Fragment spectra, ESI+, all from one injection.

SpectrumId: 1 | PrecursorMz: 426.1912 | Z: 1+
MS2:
297.1119:16 C18H17O4+ (loss of C6H11NO2); 306.1170:2; 315.1223:100 C18H19O5+ (loss of C6H9NO); 333.1327:16 C18H21O6+ (loss of C6H7N);
336.3921:3; 357.1690:2; 426.1923:5 C24H28NO6+ precursor
Best ion formula, uncertain: C24H28NO6+. Another ion of the same compound would help confirm this. (p = 0.56). Eluted at 1.9 min.

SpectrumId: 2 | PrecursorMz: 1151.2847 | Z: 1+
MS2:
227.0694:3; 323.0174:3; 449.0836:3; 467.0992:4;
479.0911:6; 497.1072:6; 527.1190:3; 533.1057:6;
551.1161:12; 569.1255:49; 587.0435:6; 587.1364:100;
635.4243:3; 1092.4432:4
Ion formula C52H56NaO28+; adduct and structure open. Much of the strong signal is not assigned to this ion. Eluted at 3.9 min.

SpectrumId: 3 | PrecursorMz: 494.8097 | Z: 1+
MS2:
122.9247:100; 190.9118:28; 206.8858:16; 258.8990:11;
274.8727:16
Likely inorganic or metal-containing ion. (p = 0.80). Eluted at 1.8 min.

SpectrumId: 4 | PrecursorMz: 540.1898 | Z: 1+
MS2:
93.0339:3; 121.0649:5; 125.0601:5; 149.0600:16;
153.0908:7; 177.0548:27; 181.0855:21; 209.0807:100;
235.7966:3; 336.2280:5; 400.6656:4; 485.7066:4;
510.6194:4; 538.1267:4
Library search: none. Formula candidates: C19H35NNaO15+ (76% of fragment height); C21H34NO15+ (71% of fragment height). Eluted at 4.2 min.

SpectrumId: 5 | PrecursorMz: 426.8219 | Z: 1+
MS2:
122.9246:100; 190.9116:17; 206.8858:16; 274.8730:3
Likely inorganic or metal-containing ion. (p = 0.80). Eluted at 1.8 min.

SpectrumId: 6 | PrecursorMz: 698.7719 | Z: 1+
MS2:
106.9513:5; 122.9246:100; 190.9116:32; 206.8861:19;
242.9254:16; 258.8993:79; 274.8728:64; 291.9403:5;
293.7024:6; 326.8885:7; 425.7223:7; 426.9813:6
Likely inorganic or metal-containing ion. (p = 0.80). Eluted at 1.8 min.

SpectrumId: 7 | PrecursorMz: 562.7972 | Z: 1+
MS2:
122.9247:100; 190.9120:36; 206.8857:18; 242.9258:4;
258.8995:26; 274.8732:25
Likely inorganic or metal-containing ion. (p = 0.80). Eluted at 1.8 min.

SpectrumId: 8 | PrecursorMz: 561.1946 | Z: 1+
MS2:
82.8732:2; 96.9887:2; 113.0212:2 C3H6NaO3+; 185.0407:3;
201.0366:14 C6H10NaO6+; 203.0523:10 C6H12NaO6+; 232.0704:16 C11H13NaO4+•; 233.0777:7 C11H14NaO4+;
295.1169:2; 336.2006:4; 336.2347:2; 355.1118:2;
399.1412:2 C20H24NaO7+ (loss of C6H10O5); 561.1935:100 C26H34NaO12+ precursor
Tentatively COc1ccc(C(OC2OC(CO)C(O)C(O)C2O)C(CO)Oc2ccc(C=CCO)cc2OC)cc1O or a related isomer (C26H34O12, [M+Na]+). A better scan would help confirm this. (p = 0.63). Eluted at 4.3 min.
Ranked candidates for C26H34O12 [M+Na]+: 0.63 COc1ccc(C(OC2OC(CO)C(O)C(O)C2O)C(CO)Oc2ccc(C=CCO)cc2OC)cc1O; 0.13 COc1cc(C(OC2OC(CO)C(O)C(O)C2O)C(CO)Oc2ccc(C=CCO)cc2OC)ccc1O; 0.24 not listed

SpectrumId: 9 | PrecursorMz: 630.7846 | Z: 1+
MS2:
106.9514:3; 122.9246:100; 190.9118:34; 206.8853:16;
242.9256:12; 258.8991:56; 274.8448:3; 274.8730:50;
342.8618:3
Likely inorganic or metal-containing ion. (p = 0.80). Eluted at 1.8 min.

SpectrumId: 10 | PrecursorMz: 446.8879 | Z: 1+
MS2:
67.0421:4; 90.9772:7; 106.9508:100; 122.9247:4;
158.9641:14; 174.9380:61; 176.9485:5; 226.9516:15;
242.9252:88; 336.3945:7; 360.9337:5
Likely inorganic or metal-containing ion. (p = 0.80). Eluted at 1.8 min.

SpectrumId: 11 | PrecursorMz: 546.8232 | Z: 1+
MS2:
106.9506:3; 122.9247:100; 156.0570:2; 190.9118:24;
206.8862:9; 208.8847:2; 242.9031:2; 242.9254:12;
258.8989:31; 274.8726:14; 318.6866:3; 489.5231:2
Likely inorganic or metal-containing ion. (p = 0.80). Eluted at 1.8 min.

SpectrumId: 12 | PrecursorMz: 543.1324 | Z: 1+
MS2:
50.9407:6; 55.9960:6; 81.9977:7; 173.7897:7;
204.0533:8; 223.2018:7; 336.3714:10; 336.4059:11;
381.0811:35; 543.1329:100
Ion formula C21H28NaO15+; adduct and structure open. A better scan would help confirm this. Eluted at 1.8 min.

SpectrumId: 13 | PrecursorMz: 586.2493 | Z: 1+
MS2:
131.0492:7 C9H7O+; 149.0597:12 C9H9O2+; 151.0753:10 C9H11O2+; 161.0595:9 C10H9O2+;
167.0701:29 C9H11O3+; 175.0751:7 C11H11O2+; 177.0545:21 C10H9O3+; 179.0702:14 C10H11O3+;
181.0857:19 C10H13O3+; 187.0752:12 C12H11O2+; 191.0702:14 C11H11O3+; 205.0858:47 C12H13O3+;
209.0807:100 C11H13O4+; 235.0960:14 C13H15O4+
Tentatively COc1cc(C=CCO)ccc1OC(CO)C(OC1OC(CO)C(O)C(O)C1O)c1cc(OC)c(O)c(OC)c1 or a related isomer (C27H36O13, [M+NH4]+). (p = 0.52). Eluted at 4.0 min.
Ranked candidates for C27H36O13 [M+NH4]+: 0.15 COc1cc(C=CCO)ccc1OC(CO)C(OC1OC(CO)C(O)C(O)C1O)c1cc(OC)c(O)c(OC)c1; 0.07 COc1cc(C=CCO)ccc1OC(CO)C(O)c1cc(OC)c(OC2OC(CO)C(O)C(O)C2O)c(OC)c1; 0.04 Guaiacylglycerol beta-sinapyl ether 7-O-glucoside, COc1cc(C(OC2OC(CO)C(O)C(O)C2O)C(CO)Oc2c(OC)cc(C=CCO)cc2OC)ccc1O; 0.03 Citrusin B, COc1cc(C(O)C(CO)Oc2c(OC)cc(C=CCO)cc2OC)ccc1OC1OC(CO)C(O)C(O)C1O; 0.71 not listed

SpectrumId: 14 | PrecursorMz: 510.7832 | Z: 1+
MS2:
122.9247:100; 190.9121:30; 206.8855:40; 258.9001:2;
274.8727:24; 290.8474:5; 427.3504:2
Likely inorganic or metal-containing ion. (p = 0.80). Eluted at 1.8 min.

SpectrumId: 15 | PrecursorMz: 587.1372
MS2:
167.0702:27 C9H11O3+; 168.0735:13; 177.0544:19 C10H9O3+; 179.0703:12 C10H11O3+;
181.0861:13 C10H13O3+; 191.0704:11 C11H11O3+; 192.0736:11; 205.0858:34 C12H13O3+;
206.0889:27; 209.0807:100 C11H13O4+; 210.0842:62; 235.0963:12 C13H15O4+;
569.1268:35 C26H26NaO13+ (loss of H2O); 587.1368:49 C26H28NaO14+ precursor
Tentatively Apigenin 6-C-glucoside 8-C-arabinoside, O=c1cc(-c2ccc(O)cc2)oc2c(C3OC(CO)C(O)C3O)c(O)c(C3OC(CO)C(O)C(O)C3O)c(O)c12 or a related isomer (C26H28O14, [M+Na]+). Likely class: Flavonoids. (p = 0.67). Eluted at 4.0 min.

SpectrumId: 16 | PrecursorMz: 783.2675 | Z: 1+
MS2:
184.0508:3; 192.2069:3; 201.0375:10 C6H10NaO6+; 203.0516:4;
215.0680:20 C11H12NaO3+; 229.7821:4; 232.0706:23 C11H13NaO4+•; 233.0776:5 C11H14NaO4+;
379.6695:3; 394.1203:4; 395.1307:61 C17H24NaO9+; 477.2570:3 C19H41O13+;
732.1472:4; 783.2678:100 C34H48NaO19+ precursor
Tentatively COc1cc(C(OC2OC(CO)C(O)C(O)C2O)C(CO)Oc2c(OC)cc(C=CCOC3OC(CO)C(O)C(O)C3O)cc2OC)cc(OC)c1O or a related isomer (C34H48O19, [M+Na]+). (p = 0.51). Eluted at 3.9 min.
Ranked candidates for C34H48O19 [M+Na]+: 0.12 COc1cc(C(OC2OC(CO)C(O)C(O)C2O)C(CO)Oc2c(OC)cc(C=CCOC3OC(CO)C(O)C(O)C3O)cc2OC)cc(OC)c1O; 0.03 COc1cc(C(O)C(COC2OC(CO)C(O)C(O)C2O)Oc2c(OC)cc(C=CCOC3OC(CO)C(O)C(O)C3O)cc2OC)cc(OC)c1O (in silico); 0.85 not listed

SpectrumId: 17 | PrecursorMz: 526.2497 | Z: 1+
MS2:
81.0705:8 C6H9+; 85.0290:5 C4H5O2+; 95.0860:7 C7H11+; 121.1014:82 C9H13+;
123.1169:28 C9H15+; 125.0601:4 C7H9O2+; 139.1118:10 C9H15O+; 145.0499:4 C6H9O4+;
149.0960:16 C10H13O+; 167.1067:100 C10H15O2+; 185.1183:4; 329.1613:3
Tentatively CC(=CCOC1OC(CO)C(O)C(O)C1O)CCC=C(C)C(=O)OC1OC(CO)C(O)C(O)C1O or a related isomer (C22H36O13, [M+NH4]+). (p = 0.51). Eluted at 3.9 min.
Ranked candidates for C22H36O13 [M+NH4]+: 0.20 CC(=CCOC1OC(CO)C(O)C(O)C1O)CCC=C(C)C(=O)OC1OC(CO)C(O)C(O)C1O; 0.03 6-O-Oleuropeoylsucrose, CC(C)(O)C1CC=C(C(=O)OCC2OC(OC3(CO)OC(CO)C(O)C3O)C(O)C(O)C2O)CC1; 0.77 not listed

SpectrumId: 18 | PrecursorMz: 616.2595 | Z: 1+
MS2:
85.0289:4 C4H5O2+; 93.0340:5 C6H5O+; 121.0651:4; 125.0595:3;
145.0493:3; 149.0596:17 C9H9O2+; 153.0908:7 C9H13O2+; 161.0596:3;
167.0701:4; 177.0545:19 C10H9O3+; 181.0858:25 C10H13O3+; 193.0858:12 C11H13O3+;
209.0807:100 C11H13O4+; 369.1328:3
Tentatively COc1cc(C=CCO)cc(OC)c1OC(CO)C(O)c1cc(OC)c(OC2OC(CO)C(O)C(O)C2O)c(OC)c1 or a related isomer (C28H38O14, [M+NH4]+). Likely class: Lignan glycosides. (p = 0.52). Eluted at 4.3 min.
Ranked candidates for C28H38O14 [M+NH4]+: 0.11 COc1cc(C=CCO)cc(OC)c1OC(CO)C(O)c1cc(OC)c(OC2OC(CO)C(O)C(O)C2O)c(OC)c1; 0.09 COc1cc(C(O)C(COC2OC(CO)C(O)C(O)C2O)Oc2c(OC)cc(C=CCO)cc2OC)cc(OC)c1O; 0.04 COc1cc(C(O)C(CO)Oc2c(OC)cc(C=CCOC3OC(CO)C(O)C(O)C3O)cc2OC)cc(OC)c1O; 0.03 COc1cc(C(O)C(COC2C(O)OC(CO)C(O)C2O)Oc2c(OC)cc(C=CCO)cc2OC)cc(OC)c1O; 0.73 not listed

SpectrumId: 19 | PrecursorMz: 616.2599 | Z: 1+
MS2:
167.0701:50 C9H11O3+; 173.0600:11 C11H9O2+; 205.0858:36 C12H13O3+; 217.0870:24 C13H13O3+;
235.0963:10 C13H15O4+; 247.0964:14 C14H15O4+; 265.1077:15 C14H17O5+; 330.1098:50 C18H18O6+•;
336.2780:9; 339.1260:10; 351.1239:21; 371.1469:12;
383.1483:100; 401.1601:43
Likely formula C28H38O14 ([M+NH4]+, ion C28H42NO14+). Likely class: Lignan glycosides. (p = 0.98). Eluted at 3.7 min.

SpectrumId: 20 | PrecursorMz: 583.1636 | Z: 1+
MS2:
59.8890:3; 82.8765:5; 166.9832:4 C3H3O8+; 167.0318:8 C6H8NaO4+;
181.9857:4; 245.0624:8 C8H14NaO7+; 336.2159:7; 336.2533:9;
361.0893:24 C16H18NaO8+; 379.0993:45 C16H20NaO9+; 405.1905:4; 406.3442:4;
425.3948:6; 583.1610:100 C24H32NaO15+ precursor
Tentatively COc1cc(C=CC(=O)OC2C(O)C(CO)OC2(CO)OC2OC(COC(C)=O)C(O)C(O)C2O)ccc1O or a related isomer (C24H32O15, [M+Na]+). Likely class: Cinnamic acids and derivatives. (p = 0.51). Eluted at 4.0 min.
Ranked candidates for C24H32O15 [M+Na]+: 0.18 COc1cc(C=CC(=O)OC2C(O)C(CO)OC2(CO)OC2OC(COC(C)=O)C(O)C(O)C2O)ccc1O; 0.09 COc1cc(C=CC(=O)OCC2OC(CO)(OC3OC(COC(C)=O)C(O)C(O)C3O)C(O)C2O)ccc1O; 0.06 COc1cc(C=CC(=O)OC2C(O)C(CO)OC2(CO)OC2OC(CO)C(O)C(O)C2OC(C)=O)ccc1O (in silico); 0.67 not listed

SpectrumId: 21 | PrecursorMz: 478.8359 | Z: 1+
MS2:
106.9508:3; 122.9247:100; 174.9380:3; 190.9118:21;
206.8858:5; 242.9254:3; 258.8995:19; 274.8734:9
Likely inorganic or metal-containing ion. (p = 0.80). Eluted at 1.8 min.

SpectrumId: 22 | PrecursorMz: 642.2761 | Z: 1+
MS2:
93.0339:4; 124.9757:3; 133.9064:3; 149.0598:7 C9H9O2+;
153.0914:4 C9H13O2+; 177.0545:13 C10H9O3+; 181.0863:16 C10H13O3+; 209.0806:100 C11H13O4+;
241.8246:3; 271.3040:3; 336.3648:6; 336.4005:6;
360.7625:3; 475.7579:3
Likely formula C30H40O14 ([M+NH4]+, ion C30H44NO14+). (p = 0.87). Eluted at 1.9 min.

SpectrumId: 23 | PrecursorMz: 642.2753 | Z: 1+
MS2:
93.0340:3; 149.0597:7 C9H9O2+; 153.0908:4; 177.0544:14 C10H9O3+;
181.0858:14 C10H13O3+; 209.0807:100 C11H13O4+
Likely formula C30H40O14 ([M+NH4]+, ion C30H44NO14+). (p = 0.90). Eluted at 3.6 min.

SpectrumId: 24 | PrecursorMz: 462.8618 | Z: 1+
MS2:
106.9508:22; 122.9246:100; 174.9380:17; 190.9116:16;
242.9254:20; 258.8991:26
Likely inorganic or metal-containing ion. (p = 0.80). Eluted at 1.8 min.

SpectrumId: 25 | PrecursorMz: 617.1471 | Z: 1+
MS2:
351.0455:9; 381.0593:7; 435.0685:5 C21H16NaO9+ (loss of C6H14O6); 453.0787:52 C21H18NaO10+ (loss of C6H12O5);
471.0896:92 C21H20NaO11+ (loss of C6H10O4); 497.1010:3; 599.1321:3; 617.1470:100 C27H30NaO15+ precursor
Likely 2''-O-rhamnosylisoorietin, CC1OC(OC2C(c3c(O)cc4oc(-c5ccc(O)c(O)c5)cc(=O)c4c3O)OC(CO)C(O)C2O)C(O)C(O)C1O or a close isomer (C27H30O15, [M+Na]+). (p = 0.89). Eluted at 4.0 min.
Ranked candidates for C27H30O15 [M+Na]+: 0.26 2''-O-rhamnosylisoorietin, CC1OC(OC2C(c3c(O)cc4oc(-c5ccc(O)c(O)c5)cc(=O)c4c3O)OC(CO)C(O)C2O)C(O)C(O)C1O; 0.06 Orientin 2''-O-rhamnoside, CC1OC(OC2C(c3c(O)cc(O)c4c(=O)cc(-c5ccc(O)c(O)c5)oc34)OC(CO)C(O)C2O)C(O)C(O)C1O; 0.03 CC1OC(OC2C(c3c(O)cc(O)c4c(=O)c(O)c(-c5ccc(O)cc5)oc34)OC(CO)C(O)C2O)C(O)C(O)C1O; 0.65 not listed

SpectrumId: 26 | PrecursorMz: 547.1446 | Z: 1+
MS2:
325.0706:35 C18H13O6+; 349.0706:36 C20H13O6+ (loss of C6H14O7); 379.0809:100 C21H15O7+ (loss of C5H12O6); 391.0802:32;
397.0916:57 C21H17O8+ (loss of C5H10O5); 409.0918:55 C22H17O8+ (loss of C4H10O5); 427.1026:43 C22H19O9+ (loss of C4H8O4); 433.0931:34 C24H17O8+ (loss of C2H10O5);
451.1024:44 C24H19O9+ (loss of C2H8O4); 469.1117:40 C24H21O10+ (loss of C2H6O3); 481.1163:34; 493.1117:37 C26H21O10+ (loss of 3 H2O);
511.1247:59 C26H23O11+ (loss of 2 H2O); 529.1317:42
Likely Isoschaftoside, O=c1cc(-c2ccc(O)cc2)oc2c(C3OC(CO)C(O)C(O)C3O)c(O)c(C3OCC(O)C(O)C3O)c(O)c12 or a close isomer (C26H28O14, [M+H-H2O]+). Likely class: Flavonoids. (p = 0.85). Eluted at 4.1 min.
Ranked candidates for C26H28O14 [M+H-H2O]+: 0.30 Schaftoside, O=c1cc(-c2ccc(O)cc2)oc2c(C3OCC(O)C(O)C3O)c(O)c(C3OC(CO)C(O)C(O)C3O)c(O)c12; 0.23 Isoschaftoside, O=c1cc(-c2ccc(O)cc2)oc2c(C3OC(CO)C(O)C(O)C3O)c(O)c(C3OCC(O)C(O)C3O)c(O)c12; 0.08 Apigenin 6-C-glucoside 8-C-arabinoside, O=c1cc(-c2ccc(O)cc2)oc2c(C3OC(CO)C(O)C3O)c(O)c(C3OC(CO)C(O)C(O)C3O)c(O)c12; 0.03 O=c1cc(-c2ccc(O)cc2)oc2c(C3OC(CO)C(O)C(O)C3O)c(O)c(C3OC(CO)C(O)C3O)c(O)c12; 0.36 not listed

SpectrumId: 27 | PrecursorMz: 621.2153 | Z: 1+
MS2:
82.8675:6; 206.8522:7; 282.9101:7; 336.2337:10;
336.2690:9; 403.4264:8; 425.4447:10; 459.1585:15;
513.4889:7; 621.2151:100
Best ion formula, uncertain: C28H38NaO14+. A better scan would help confirm this. Eluted at 3.7 min.

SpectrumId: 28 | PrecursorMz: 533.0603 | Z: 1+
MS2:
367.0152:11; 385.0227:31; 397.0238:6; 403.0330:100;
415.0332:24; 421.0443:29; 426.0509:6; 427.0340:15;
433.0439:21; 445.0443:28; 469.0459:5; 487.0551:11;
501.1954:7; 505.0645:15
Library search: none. Formula candidates: C14H22NaO20+ (83% of fragment height); C22H23Cl2O11+ (85% of fragment height). Mass differences fit CO to 505.0645, CH2O2 to 487.0551. Eluted at 4.1 min.

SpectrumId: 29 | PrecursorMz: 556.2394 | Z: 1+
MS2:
119.0493:26 C8H7O+; 137.0597:100 C8H9O2+; 147.0440:20 C9H7O2+; 149.0596:14 C9H9O2+;
151.0753:39 C9H11O2+; 161.0596:43 C10H9O2+; 163.0752:19 C10H11O2+; 175.0753:41 C11H11O2+;
179.0701:52 C10H11O3+; 187.0753:23 C12H11O2+; 193.0859:16 C11H13O3+; 205.0858:31 C12H13O3+;
309.1120:28; 311.1276:16
Tentatively COc1cc(C(OC2OC(CO)C(O)C(O)C2O)C(CO)Oc2ccc(C=CCO)cc2OC)ccc1O or a related isomer (C26H34O12, [M+NH4]+). (p = 0.53). Eluted at 4.1 min.
Ranked candidates for C26H34O12 [M+NH4]+: 0.30 Citrusin A, COc1cc(C=CCO)ccc1OC(CO)C(O)c1ccc(OC2OC(CO)C(O)C(O)C2O)c(OC)c1; 0.13 COc1ccc(C(OC2OC(CO)C(O)C(O)C2O)C(CO)Oc2ccc(C=CCO)cc2OC)cc1O; 0.11 COc1cc(C(OC2OC(CO)C(O)C(O)C2O)C(CO)Oc2ccc(C=CCO)cc2OC)ccc1O; 0.07 COc1cc(C(O)C(CO)Oc2ccc(C=CCOC3OC(CO)C(O)C(O)C3O)cc2OC)ccc1O; 0.07 COc1cc(C(O)C(COC2OC(CO)C(O)C(O)C2O)Oc2ccc(C=CCO)cc2OC)ccc1O; 0.32 not listed

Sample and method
Sample origin: Cymbopogon citratus
Acquired on: Orbitrap Fusion
Material: leaf
Setting: botanical garden, adult live plants
Study: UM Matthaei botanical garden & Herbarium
Keywords: Plant peptides
